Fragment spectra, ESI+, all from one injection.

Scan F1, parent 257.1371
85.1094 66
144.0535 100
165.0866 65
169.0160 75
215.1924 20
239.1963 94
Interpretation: Tentative composition C13H21O5+. A better scan would help confirm this. Retention 2.7 min.

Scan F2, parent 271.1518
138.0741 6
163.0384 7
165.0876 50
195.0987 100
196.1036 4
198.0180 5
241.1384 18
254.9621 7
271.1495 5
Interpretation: Tentative composition C10H19N6O3+. This ion alone may not settle the call. Retention 2.7 min.
Fragment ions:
m/z 165.0876 C6H9N6+
m/z 195.0987 C7H11N6O+ (loss of C3H8O2)
m/z 271.1495 precursor

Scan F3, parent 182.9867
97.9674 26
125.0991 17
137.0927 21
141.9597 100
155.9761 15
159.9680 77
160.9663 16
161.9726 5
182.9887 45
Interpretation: Reads as iron adduct ion (FeC5H7N2O2+). Retention 2.7 min.

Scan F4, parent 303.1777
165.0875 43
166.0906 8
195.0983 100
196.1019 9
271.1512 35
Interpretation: The ion is C11H23N6O4+. Retention 2.8 min.

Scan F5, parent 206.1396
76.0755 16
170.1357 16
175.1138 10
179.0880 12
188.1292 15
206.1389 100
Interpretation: Tentative composition C9H20NO4+. Retention 2.8 min.

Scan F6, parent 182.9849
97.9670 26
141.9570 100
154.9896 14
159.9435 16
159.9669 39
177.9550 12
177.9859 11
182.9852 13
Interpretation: Reads as iron adduct ion (FeC5H7N2O2+). A better scan would help confirm this. Retention 2.8 min.

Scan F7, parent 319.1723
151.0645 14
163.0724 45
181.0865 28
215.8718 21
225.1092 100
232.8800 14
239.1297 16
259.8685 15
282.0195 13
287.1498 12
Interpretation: [M+H]+ of C11H22N6O5; a weak lead is COCN(CO)c1nc(NCO)nc(N(COC)COC)n1 or something close to it. A better scan would help confirm this. Retention 2.8 min.
Fragment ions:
m/z 163.0724 C6H7N6+
m/z 225.1092 C8H13N6O2+ (loss of C3H10O3)
Ranked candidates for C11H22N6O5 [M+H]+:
0.21 COCN(CO)c1nc(NCO)nc(N(COC)COC)n1
0.17 COCNc1nc(N(CO)COC)nc(N(CO)COC)n1
0.62 none of these

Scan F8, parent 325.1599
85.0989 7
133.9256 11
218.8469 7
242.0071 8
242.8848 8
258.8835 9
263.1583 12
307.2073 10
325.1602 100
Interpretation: Tentative composition C11H22N6NaO4+. This ion alone may not settle the call. Retention 2.8 min.

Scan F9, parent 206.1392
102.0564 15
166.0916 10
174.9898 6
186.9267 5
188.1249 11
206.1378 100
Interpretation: The ion is C9H20NO4+. A better scan would help confirm this. Retention 2.8 min.

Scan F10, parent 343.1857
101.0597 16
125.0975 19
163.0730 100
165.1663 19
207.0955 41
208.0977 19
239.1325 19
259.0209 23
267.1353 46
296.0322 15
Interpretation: Formula: undetermined. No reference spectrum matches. Retention 2.9 min.

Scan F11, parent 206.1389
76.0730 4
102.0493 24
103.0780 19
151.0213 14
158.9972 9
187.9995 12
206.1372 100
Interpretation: The ion is C9H20NO4+. A better scan would help confirm this. Retention 3.0 min.

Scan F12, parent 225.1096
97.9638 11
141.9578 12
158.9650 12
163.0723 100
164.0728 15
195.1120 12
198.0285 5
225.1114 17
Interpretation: Tentative composition C10H18NaO4+. A better scan would help confirm this. Retention 3.0 min.
Fragment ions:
m/z 163.0723 C8H12NaO2+ (loss of C2H6O2)
m/z 225.1114 precursor

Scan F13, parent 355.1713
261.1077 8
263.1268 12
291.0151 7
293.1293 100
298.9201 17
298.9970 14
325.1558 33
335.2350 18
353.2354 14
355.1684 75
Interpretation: Tentative composition C12H24N6NaO5+. This ion alone may not settle the call. Much of the strong signal is not assigned to this ion. Retention 3.0 min.

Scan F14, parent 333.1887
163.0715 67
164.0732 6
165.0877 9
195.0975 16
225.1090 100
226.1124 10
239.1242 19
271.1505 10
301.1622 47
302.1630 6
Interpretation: C12H25N6O5+; most likely C12H24N6O5 as [M+H]+. No structure assigned. Retention 3.0 min.
Fragment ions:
m/z 195.0975 C6H15N2O5+
m/z 239.1242 C9H15N6O2+ (loss of C3H10O3)
m/z 271.1505 C10H19N6O3+ (loss of C2H6O2)
m/z 301.1622 C11H21N6O4+ (loss of CH4O)
Ranked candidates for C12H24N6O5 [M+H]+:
0.47 COCN(COC)c1nc(NCO)nc(N(COC)COC)n1
0.30 COCNc1nc(N(CO)COC)nc(N(COC)COC)n1
0.23 none of these

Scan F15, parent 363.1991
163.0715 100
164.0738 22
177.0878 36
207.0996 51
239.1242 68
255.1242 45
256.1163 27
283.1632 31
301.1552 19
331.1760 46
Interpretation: Tentative composition C13H27N6O6+. A better scan would help confirm this. Retention 3.0 min.
Fragment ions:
m/z 207.0996 C10H13N3O2+•
m/z 239.1242 C8H19N2O6+
m/z 283.1632 C12H21N5O3+•
Ranked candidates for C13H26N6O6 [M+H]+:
0.23 COCN(COC)c1nc(N(CO)CO)nc(N(COC)COC)n1
0.09 COCN(CO)c1nc(N(COC)COC)nc(N(CO)C(C)O)n1
0.08 COCN(CO)c1nc(N(CO)COC)nc(N(COC)COC)n1
0.60 none of these

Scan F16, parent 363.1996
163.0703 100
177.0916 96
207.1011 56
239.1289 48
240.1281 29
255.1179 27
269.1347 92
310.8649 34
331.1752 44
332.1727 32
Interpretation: C13H27N6O6+; most likely C13H26N6O6 as [M+H]+. No structure assigned. Likely class: Organonitrogen compounds. A better scan would help confirm this. Retention 3.1 min.
Fragment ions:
m/z 163.0703 C5H11N2O4+
m/z 269.1347 C10H17N6O3+ (loss of C3H10O3)
Ranked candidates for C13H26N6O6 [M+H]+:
0.42 COCN(CO)c1nc(N(CO)COC)nc(N(COC)COC)n1
0.08 COCN(COC)c1nc(N(CO)CO)nc(N(COC)COC)n1
0.03 COCN(CO)c1nc(N(COC)COC)nc(N(CO)C(C)O)n1
0.47 none of these

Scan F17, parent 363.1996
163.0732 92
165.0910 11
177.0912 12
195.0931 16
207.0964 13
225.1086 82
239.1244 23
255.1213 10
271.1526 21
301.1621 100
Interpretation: [M+H]+ of C13H26N6O6; best candidate, uncertain: COCN(CO)c1nc(N(CO)COC)nc(N(COC)COC)n1. Retention 3.2 min.
Fragment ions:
m/z 163.0732 C6H7N6+
m/z 207.0964 C7H15N2O5+
m/z 225.1086 C7H17N2O6+
m/z 239.1244 C8H19N2O6+
m/z 255.1213 C11H17N3O4+•
m/z 301.1621 C11H21N6O4+ (loss of C2H6O2)
Ranked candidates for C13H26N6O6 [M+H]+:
0.50 COCN(CO)c1nc(N(CO)COC)nc(N(COC)COC)n1
0.08 COCN(COC)c1nc(N(CO)CO)nc(N(COC)COC)n1
0.42 none of these

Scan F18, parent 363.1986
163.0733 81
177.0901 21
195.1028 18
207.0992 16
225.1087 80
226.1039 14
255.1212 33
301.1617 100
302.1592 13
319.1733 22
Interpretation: C13H27N6O6+; most likely C13H26N6O6 as [M+H]+. No structure assigned. Retention 3.2 min.
Fragment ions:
m/z 163.0733 C6H7N6+
m/z 207.0992 C10H13N3O2+•
m/z 225.1087 C7H17N2O6+
m/z 226.1039 C6H16N3O6+
m/z 255.1212 C11H17N3O4+•
m/z 301.1617 C11H21N6O4+ (loss of C2H6O2)
m/z 302.1592 C12H22N4O5+•
m/z 319.1733 C11H23N6O5+ (loss of C2H4O)
Ranked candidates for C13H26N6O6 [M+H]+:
0.51 COCN(CO)c1nc(N(CO)COC)nc(N(COC)COC)n1
0.08 COCN(COC)c1nc(N(CO)CO)nc(N(COC)COC)n1
0.41 none of these

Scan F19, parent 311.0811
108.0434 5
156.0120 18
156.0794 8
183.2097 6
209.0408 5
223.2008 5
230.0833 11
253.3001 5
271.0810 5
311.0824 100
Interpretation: [M+H]+ of C12H14N4O4S; a weak lead is Sulfadimethoxine, COc1cc(NS(=O)(=O)c2ccc(N)cc2)nc(OC)n1 or something close to it. Retention 3.3 min.

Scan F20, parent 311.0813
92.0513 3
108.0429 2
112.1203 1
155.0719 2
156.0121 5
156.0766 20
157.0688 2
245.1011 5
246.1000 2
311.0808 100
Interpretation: Likely Sulfadimethoxine, COc1cc(NS(=O)(=O)c2ccc(N)cc2)nc(OC)n1 (C12H14N4O4S, [M+H]+). Retention 3.3 min.
Fragment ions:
m/z 108.0429 C4H4N4+•
m/z 156.0121 C6H6NO2S+
m/z 156.0766 C6H10N3O2+
m/z 157.0688 C8H13OS+
m/z 311.0808 precursor
Ranked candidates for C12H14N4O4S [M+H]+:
0.74 Sulfadimethoxine, COc1cc(NS(=O)(=O)c2ccc(N)cc2)nc(OC)n1
0.09 sulphamoprine, COc1cc(OC)nc(NS(=O)(=O)c2ccc(N)cc2)n1
0.05 Sulfadoxine, COc1ncnc(NS(=O)(=O)c2ccc(N)cc2)c1OC
0.12 none of these

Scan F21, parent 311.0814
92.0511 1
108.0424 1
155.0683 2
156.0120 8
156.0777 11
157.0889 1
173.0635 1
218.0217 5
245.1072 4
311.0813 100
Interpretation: Likely Sulfadimethoxine, COc1cc(NS(=O)(=O)c2ccc(N)cc2)nc(OC)n1 (C12H14N4O4S, [M+H]+). Likely class: Benzene and substituted derivatives. Retention 3.3 min.
Fragment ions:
m/z 155.0683 C6H9N3O2+•
m/z 156.0120 C6H6NO2S+
m/z 157.0889 C11H11N+•
m/z 173.0635 C8H13O2S+
m/z 218.0217 C6H8N3O4S+ (loss of C6H7N)
m/z 311.0813 precursor
Ranked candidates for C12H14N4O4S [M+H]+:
0.76 Sulfadimethoxine, COc1cc(NS(=O)(=O)c2ccc(N)cc2)nc(OC)n1
0.09 sulphamoprine, COc1cc(OC)nc(NS(=O)(=O)c2ccc(N)cc2)n1
0.05 Sulfadoxine, COc1ncnc(NS(=O)(=O)c2ccc(N)cc2)c1OC
0.10 none of these

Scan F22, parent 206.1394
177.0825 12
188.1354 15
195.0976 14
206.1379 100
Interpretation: Tentative composition C9H20NO4+. A better scan would help confirm this. Retention 3.4 min.

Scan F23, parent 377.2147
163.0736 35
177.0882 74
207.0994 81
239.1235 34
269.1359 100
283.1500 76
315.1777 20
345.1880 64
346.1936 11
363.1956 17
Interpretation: Likely COCN(CO)c1nc(N(COC)COC)nc(N(COC)COC)n1 (C14H28N6O6, [M+H]+). Likely class: Organonitrogen compounds. Retention 3.4 min.
Fragment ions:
m/z 177.0882 C7H9N6+
m/z 207.0994 C8H11N6O+
m/z 239.1235 C8H19N2O6+
m/z 269.1359 C12H19N3O4+•
m/z 283.1500 C11H19N6O3+ (loss of C3H10O3)
m/z 315.1777 C12H23N6O4+ (loss of C2H6O2)
m/z 345.1880 C13H25N6O5+ (loss of CH4O)
Ranked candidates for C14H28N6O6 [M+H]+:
0.78 COCN(CO)c1nc(N(COC)COC)nc(N(COC)COC)n1
0.05 COCN(COC)c1nc(N(COC)COC)nc(N(COC)OC)n1
0.17 none of these

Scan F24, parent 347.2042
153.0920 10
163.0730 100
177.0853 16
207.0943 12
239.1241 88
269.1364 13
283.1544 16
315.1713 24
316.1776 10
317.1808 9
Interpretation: [M+H]+ of C13H26N6O5; best candidate, uncertain: COCNc1nc(N(COC)COC)nc(N(COC)COC)n1. Retention 3.4 min.

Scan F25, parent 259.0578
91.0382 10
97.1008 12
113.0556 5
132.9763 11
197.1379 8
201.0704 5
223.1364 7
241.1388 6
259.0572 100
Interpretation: Tentative composition C12H12NaO5+. This ion alone may not settle the call. Retention 3.5 min.

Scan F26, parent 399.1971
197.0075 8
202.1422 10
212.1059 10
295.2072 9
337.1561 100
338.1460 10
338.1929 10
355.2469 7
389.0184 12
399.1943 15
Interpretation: The ion is C14H28N6NaO6+. This ion alone may not settle the call. Much of the strong signal is not assigned to this ion. Retention 3.5 min.

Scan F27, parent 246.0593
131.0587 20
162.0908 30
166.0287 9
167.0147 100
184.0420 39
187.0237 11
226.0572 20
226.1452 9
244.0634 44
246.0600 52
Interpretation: [M+H]+ of C10H12FNO3S; best candidate, uncertain: 4-(2-acetamidoethyl)benzenesulfonyl fluoride, CC(=O)NCCc1ccc(S(=O)(=O)F)cc1. Retention 3.5 min.
Fragment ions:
m/z 162.0908 C10H12NO+ (loss of HFO2S)
m/z 166.0287 C8H5FNO2+ (loss of C2H8OS)
m/z 167.0147 C8H4FO3+ (loss of C2H9NS)
m/z 184.0420 C8H10NO2S+ (loss of C2H3FO)
m/z 246.0600 precursor
Ranked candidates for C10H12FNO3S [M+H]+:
0.70 4-(2-acetamidoethyl)benzenesulfonyl fluoride, CC(=O)NCCc1ccc(S(=O)(=O)F)cc1
0.30 none of these

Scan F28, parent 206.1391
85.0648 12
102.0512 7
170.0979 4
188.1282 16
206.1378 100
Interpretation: [M+H]+ of C9H19NO4; a weak lead is Dexpanthenol, CC(C)(CO)C(O)C(=O)NCCCO or something close to it. Retention 3.5 min.
Fragment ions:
m/z 85.0648 C5H9O+
m/z 188.1282 C9H18NO3+ (loss of H2O)
m/z 206.1378 precursor
Ranked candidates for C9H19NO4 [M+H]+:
0.32 Dexpanthenol, CC(C)(CO)C(O)C(=O)NCCCO
0.68 none of these

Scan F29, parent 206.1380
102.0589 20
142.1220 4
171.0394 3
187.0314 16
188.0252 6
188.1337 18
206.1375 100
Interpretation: The ion is C9H20NO4+. A better scan would help confirm this. Retention 3.5 min.

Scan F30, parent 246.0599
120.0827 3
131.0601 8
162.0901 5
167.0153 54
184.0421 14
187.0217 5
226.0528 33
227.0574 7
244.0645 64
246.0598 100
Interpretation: The ion is C10H13FNO3S+. Likely class: Benzene and substituted derivatives. Retention 3.6 min.
Fragment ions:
m/z 162.0901 C10H12NO+ (loss of HFO2S)
m/z 167.0153 C8H7O2S+ (loss of C2H6FNO)
m/z 184.0421 C8H10NO2S+ (loss of C2H3FO)
m/z 187.0217 C8H8FO2S+ (loss of C2H5NO)
m/z 226.0528 C10H12NO3S+ (loss of HF)
m/z 246.0598 precursor

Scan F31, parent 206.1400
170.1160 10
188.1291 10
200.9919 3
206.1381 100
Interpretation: Tentative composition C9H20NO4+. A better scan would help confirm this. Retention 3.6 min.

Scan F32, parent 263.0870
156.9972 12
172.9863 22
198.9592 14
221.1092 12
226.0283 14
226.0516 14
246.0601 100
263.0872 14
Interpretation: [M+NH4]+ of C10H12FNO3S; best candidate, uncertain: 4-(2-acetamidoethyl)benzenesulfonyl fluoride, CC(=O)NCCc1ccc(S(=O)(=O)F)cc1. A better scan would help confirm this. Retention 3.6 min.
Fragment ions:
m/z 246.0601 C10H13FNO3S+ (loss of NH3)
m/z 263.0872 precursor
Ranked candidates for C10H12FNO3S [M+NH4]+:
0.69 4-(2-acetamidoethyl)benzenesulfonyl fluoride, CC(=O)NCCc1ccc(S(=O)(=O)F)cc1
0.31 none of these

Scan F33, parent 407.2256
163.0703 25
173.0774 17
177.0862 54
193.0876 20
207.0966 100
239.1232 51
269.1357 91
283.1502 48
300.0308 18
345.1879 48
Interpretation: Tentative composition C15H31N6O7+. Retention 3.6 min.
Fragment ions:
m/z 163.0703 C5H11N2O4+
m/z 177.0862 C6H13N2O4+
m/z 207.0966 C7H15N2O5+
m/z 239.1232 C8H19N2O6+
m/z 269.1357 C9H21N2O7+
m/z 283.1502 C10H23N2O7+
m/z 345.1879 C13H25N6O5+ (loss of C2H6O2)
Ranked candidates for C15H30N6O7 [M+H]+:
0.26 COCOCN(COC)c1nc(N(CO)COC)nc(N(COC)COC)n1
0.74 none of these

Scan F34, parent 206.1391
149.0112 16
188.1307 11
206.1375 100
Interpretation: The ion is C9H20NO4+. A better scan would help confirm this. Retention 3.6 min.

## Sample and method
Species: Homo sapiens
Instrument: maXis
Sample metadata: material: saliva; method: C18 reverse phase, ESI positive, maXis; dentition stage: Primary; extract: methanol-water (4:1); clinical group: healthy, caries free
Data set: Children Saliva
